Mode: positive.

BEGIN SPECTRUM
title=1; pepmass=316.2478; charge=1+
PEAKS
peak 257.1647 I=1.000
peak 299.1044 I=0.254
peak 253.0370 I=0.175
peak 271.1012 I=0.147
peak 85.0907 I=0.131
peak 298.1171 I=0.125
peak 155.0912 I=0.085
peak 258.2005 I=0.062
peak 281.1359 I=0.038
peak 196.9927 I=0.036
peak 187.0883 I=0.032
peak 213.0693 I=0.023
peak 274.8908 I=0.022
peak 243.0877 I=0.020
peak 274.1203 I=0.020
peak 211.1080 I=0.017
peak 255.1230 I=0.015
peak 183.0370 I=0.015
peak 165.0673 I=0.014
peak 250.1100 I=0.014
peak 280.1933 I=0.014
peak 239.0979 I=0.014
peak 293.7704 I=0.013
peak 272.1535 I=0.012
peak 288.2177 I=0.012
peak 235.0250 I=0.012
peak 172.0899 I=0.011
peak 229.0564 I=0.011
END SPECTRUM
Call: Ion formula probably C17H34NO4+. This scan alone may not settle the call. Much of the strong signal is not assigned to this ion. RT 331 s.

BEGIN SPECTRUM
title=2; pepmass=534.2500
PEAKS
peak 173.0798 I=1.000 C8H13O4+
peak 517.2249 I=0.685 C24H37O12+ (NH3 lost)
peak 474.8685 I=0.127
peak 155.0695 I=0.096 C8H11O3+
peak 492.8798 I=0.056
peak 345.1533 I=0.050 C16H25O8+ (C8H15NO4 lost)
peak 347.9203 I=0.042
peak 475.8690 I=0.029
peak 389.1800 I=0.025
peak 322.9117 I=0.021
peak 304.9037 I=0.019
peak 111.0435 I=0.014
peak 415.8565 I=0.012
peak 431.8507 I=0.011
peak 300.9076 I=0.010
peak 433.8640 I=0.010
END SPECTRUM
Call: C24H40NO12+; most likely C24H36O12 as [M+NH4]+. No structure assigned. Confidence 0.90. RT 338 s.
Ranked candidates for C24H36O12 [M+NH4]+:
  O=C1CCCCC(=O)OCCOC(=O)CCCCC(=O)OCCOC(=O)CCCCC(=O)OCCO1 (in silico) 0.22
  something else 0.78

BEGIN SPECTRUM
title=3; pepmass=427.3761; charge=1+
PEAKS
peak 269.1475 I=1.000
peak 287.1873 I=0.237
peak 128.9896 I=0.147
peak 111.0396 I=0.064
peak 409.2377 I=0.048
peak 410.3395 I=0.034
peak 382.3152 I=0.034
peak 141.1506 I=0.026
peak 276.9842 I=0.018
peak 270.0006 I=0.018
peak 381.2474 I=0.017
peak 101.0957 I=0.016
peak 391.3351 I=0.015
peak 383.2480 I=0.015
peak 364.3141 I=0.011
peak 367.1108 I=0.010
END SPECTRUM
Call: Composition C26H51O4+; not identified further. This scan alone may not settle the call. Much of the strong signal is not assigned to this ion. RT 341 s.

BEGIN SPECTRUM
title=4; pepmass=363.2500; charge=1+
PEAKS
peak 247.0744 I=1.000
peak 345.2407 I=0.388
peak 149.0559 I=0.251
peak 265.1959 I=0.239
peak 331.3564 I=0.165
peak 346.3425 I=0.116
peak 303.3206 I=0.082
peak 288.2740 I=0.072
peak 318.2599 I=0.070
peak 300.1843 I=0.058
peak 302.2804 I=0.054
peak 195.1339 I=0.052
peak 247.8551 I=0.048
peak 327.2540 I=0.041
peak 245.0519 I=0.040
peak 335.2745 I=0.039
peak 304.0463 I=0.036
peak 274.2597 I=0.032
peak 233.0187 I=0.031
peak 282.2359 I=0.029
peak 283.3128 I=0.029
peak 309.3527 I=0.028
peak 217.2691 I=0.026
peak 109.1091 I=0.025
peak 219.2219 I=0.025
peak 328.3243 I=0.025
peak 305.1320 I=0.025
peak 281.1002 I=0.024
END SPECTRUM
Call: Ion formula probably C22H35O4+. Much of the strong signal is not assigned to this ion. RT 342 s.

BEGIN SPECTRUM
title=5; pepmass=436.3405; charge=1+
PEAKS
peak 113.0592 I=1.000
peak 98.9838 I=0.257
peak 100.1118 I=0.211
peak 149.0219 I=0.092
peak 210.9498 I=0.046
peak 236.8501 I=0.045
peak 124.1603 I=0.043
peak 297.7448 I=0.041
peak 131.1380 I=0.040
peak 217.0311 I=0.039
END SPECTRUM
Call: Small ions: 113.0592 C6H9O2+, 100.1118 C6H14N+. Ranked ion formulas (unconfirmed): C26H46NO4+ 0.21. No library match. RT 342 s.

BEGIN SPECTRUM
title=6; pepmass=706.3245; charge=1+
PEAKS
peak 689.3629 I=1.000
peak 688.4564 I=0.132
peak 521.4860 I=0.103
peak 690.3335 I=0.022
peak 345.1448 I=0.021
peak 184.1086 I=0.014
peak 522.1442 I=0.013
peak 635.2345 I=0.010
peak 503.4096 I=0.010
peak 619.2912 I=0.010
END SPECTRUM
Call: Composition C32H52NO16+; not identified further. This scan alone may not settle the call. Much of the strong signal is not assigned to this ion. RT 360 s.

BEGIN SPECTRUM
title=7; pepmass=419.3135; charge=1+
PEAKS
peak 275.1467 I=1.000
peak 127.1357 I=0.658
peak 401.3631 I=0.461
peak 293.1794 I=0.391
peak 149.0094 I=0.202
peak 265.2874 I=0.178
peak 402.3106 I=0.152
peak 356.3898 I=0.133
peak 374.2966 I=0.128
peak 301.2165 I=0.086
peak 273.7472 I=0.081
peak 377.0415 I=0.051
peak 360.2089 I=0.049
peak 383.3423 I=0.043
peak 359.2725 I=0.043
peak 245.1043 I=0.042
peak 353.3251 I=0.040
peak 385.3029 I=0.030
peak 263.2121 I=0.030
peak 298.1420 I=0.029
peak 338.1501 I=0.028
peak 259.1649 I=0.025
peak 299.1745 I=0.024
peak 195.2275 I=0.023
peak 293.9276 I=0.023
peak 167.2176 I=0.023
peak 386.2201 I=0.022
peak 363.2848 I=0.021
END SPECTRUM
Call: Ion formula probably C26H43O4+. This scan alone may not settle the call. Much of the strong signal is not assigned to this ion. RT 385 s.

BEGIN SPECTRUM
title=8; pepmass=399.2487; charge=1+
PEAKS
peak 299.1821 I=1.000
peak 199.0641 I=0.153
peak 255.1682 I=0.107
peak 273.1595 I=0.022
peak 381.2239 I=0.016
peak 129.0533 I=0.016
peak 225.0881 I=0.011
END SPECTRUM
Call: Composition C18H40O7P+; not identified further. This scan alone may not settle the call. Much of the strong signal is not assigned to this ion. RT 399 s.

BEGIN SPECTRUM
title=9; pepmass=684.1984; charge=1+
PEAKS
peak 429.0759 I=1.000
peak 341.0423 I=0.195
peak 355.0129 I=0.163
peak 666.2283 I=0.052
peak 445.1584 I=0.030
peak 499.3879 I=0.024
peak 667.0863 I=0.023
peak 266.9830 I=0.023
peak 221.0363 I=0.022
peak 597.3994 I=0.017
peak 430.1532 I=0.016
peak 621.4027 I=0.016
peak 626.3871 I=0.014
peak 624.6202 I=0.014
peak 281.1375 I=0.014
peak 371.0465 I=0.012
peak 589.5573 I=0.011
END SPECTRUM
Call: Likely siloxane background ion. This scan alone may not settle the call. Confidence 0.93. RT 401 s.

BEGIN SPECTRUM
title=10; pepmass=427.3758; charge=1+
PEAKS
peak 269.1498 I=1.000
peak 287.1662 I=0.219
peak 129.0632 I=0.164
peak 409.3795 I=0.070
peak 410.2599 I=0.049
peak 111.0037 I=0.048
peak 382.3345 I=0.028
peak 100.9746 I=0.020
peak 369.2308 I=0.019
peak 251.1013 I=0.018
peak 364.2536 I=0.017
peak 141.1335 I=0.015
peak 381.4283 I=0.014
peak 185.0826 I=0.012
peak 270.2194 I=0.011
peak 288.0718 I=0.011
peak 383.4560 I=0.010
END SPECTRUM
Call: Composition C26H51O4+; not identified further. This scan alone may not settle the call. Much of the strong signal is not assigned to this ion. RT 413 s.

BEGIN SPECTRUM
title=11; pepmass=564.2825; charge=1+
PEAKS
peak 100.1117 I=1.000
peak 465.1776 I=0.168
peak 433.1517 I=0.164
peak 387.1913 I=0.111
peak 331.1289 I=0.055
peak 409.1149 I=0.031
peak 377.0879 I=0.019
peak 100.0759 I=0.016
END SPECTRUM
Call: Small ions: 100.1117 C6H14N+. Ranked ion formulas (unconfirmed): C35H38N3O4+ 0.30. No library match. RT 439 s.

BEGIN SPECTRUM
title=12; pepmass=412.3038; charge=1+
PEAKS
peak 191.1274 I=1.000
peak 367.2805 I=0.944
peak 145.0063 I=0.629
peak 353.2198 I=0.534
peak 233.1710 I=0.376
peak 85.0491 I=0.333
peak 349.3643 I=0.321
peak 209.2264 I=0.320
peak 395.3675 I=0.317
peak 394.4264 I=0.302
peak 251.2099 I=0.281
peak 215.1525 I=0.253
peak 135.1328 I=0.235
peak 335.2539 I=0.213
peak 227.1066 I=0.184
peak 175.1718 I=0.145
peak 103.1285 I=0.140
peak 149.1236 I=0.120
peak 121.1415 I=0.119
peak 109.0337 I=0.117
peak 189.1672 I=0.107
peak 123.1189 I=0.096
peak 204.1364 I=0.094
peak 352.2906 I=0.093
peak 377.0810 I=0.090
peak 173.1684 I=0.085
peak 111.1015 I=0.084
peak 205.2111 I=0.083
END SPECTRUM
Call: Ion formula probably C23H42NO5+. This scan alone may not settle the call. RT 443 s.

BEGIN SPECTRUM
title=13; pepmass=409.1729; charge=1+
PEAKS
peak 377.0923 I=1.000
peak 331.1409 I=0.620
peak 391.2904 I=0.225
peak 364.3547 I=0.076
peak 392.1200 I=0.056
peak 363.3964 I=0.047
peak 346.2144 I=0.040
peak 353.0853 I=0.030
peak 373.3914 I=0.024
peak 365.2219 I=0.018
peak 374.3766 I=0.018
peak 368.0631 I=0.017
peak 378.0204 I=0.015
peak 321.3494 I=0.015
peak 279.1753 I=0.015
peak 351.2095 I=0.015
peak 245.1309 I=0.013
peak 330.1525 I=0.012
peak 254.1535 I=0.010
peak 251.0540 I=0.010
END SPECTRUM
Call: Ion formula probably C23H25N2O5+. This scan alone may not settle the call. Much of the strong signal is not assigned to this ion. RT 448 s.

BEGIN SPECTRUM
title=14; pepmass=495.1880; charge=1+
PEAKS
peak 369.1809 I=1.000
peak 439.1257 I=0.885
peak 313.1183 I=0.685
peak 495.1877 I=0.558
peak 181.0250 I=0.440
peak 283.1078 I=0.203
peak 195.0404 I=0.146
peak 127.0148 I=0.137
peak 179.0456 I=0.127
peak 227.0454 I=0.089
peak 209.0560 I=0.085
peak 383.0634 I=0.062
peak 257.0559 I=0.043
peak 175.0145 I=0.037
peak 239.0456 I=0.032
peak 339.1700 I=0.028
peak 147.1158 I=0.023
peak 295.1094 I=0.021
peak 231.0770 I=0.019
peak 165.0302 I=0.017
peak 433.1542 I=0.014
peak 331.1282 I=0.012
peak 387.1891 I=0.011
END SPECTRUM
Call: Losses from the precursor: C4H8 to 439.1257. Ranked ion formulas (unconfirmed): C21H37O9P2+ 0.67. The first would be C21H36O9P2 as [M+H]+. Assuming C21H37O9P2+: peaks explained: 439.1257 C17H29O9P2+, 383.0634 C13H21O9P2+, 369.1809 C19H30O5P+, 313.1183 C15H22O5P+, 283.1078 C14H20O4P+, 257.0559 C11H14O5P+, 227.0454 C10H12O4P+, 209.0560 C7H14O5P+, 195.0404 C6H12O5P+, 181.0250 C5H10O5P+, 179.0456 C6H12O4P+, 127.0148 C2H8O4P+. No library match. RT 451 s.

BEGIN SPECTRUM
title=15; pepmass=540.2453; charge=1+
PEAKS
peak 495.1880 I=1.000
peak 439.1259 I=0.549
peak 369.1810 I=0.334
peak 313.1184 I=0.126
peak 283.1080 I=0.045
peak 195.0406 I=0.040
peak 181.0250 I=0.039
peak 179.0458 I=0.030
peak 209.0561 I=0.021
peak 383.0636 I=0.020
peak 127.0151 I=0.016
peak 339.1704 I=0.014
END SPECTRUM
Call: Losses from the precursor: C2H7N to 495.1880. Ranked ion formulas (unconfirmed): C23H44NO9P2+ 0.44; C28H40NNaO6P+ 0.16. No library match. RT 452 s.

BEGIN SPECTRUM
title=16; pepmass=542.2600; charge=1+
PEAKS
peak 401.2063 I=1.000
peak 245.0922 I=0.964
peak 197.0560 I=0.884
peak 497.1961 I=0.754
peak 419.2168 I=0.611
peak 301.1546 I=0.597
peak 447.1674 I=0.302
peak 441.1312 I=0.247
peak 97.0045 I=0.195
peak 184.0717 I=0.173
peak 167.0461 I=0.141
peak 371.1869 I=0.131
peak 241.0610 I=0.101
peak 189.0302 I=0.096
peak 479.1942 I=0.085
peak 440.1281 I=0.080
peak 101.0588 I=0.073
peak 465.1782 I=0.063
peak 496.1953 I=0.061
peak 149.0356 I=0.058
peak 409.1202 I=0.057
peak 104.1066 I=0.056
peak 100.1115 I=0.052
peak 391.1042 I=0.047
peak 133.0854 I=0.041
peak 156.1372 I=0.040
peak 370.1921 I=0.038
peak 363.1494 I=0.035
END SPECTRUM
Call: Small ions: 104.1066 C5H14NO+, 100.1115 C6H14N+. Formula: undetermined. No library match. RT 461 s.

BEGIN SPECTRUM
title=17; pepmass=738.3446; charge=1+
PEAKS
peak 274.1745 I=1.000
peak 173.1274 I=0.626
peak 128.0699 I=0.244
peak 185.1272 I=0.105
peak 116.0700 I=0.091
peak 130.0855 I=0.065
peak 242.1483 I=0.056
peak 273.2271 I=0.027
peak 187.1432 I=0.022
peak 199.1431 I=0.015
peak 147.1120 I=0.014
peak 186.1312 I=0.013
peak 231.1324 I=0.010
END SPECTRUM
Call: Small ions: 130.0855 C6H12NO2+, 128.0699 C6H10NO2+, 116.0700 C5H10NO2+. Formula: undetermined. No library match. RT 468 s.

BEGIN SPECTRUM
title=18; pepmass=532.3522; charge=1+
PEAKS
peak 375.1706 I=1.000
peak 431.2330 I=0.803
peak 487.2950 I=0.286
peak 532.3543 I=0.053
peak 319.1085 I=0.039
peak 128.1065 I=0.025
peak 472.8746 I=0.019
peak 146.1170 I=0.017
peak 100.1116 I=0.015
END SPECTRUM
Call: Losses from the precursor: C2H7N to 487.2950. Ranked ion formulas (unconfirmed): C31H51NO4P+ 0.25. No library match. RT 478 s.

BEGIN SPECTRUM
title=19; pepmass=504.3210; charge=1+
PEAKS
peak 375.1700 I=1.000 C21H28O4P+ (C8H19N lost)
peak 431.2323 I=0.636 C25H36O4P+ (C4H11N lost)
peak 487.2943 I=0.169 C29H44O4P+ (NH3 lost)
peak 319.1075 I=0.066 C17H20O4P+ (C12H27N lost)
peak 113.0594 I=0.020
peak 100.1116 I=0.012
END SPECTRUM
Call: Ion formula probably C29H47NO4P+. Confidence 0.59. RT 488 s.
Ranked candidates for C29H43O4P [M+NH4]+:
  CC(C)(C)c1cc2c(c(C(C)(C)C)c1)OP(=O)(O)Oc1c(cc(C(C)(C)C)cc1C(C)(C)C)C2 0.29
  something else 0.71

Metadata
Organism: Mus musculus
Mass spectrometer: LTQ Orbitrap Velos
Study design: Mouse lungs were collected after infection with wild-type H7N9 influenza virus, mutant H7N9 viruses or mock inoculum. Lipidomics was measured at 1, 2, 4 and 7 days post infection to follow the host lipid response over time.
Time: 2 days
Material: lung
Method: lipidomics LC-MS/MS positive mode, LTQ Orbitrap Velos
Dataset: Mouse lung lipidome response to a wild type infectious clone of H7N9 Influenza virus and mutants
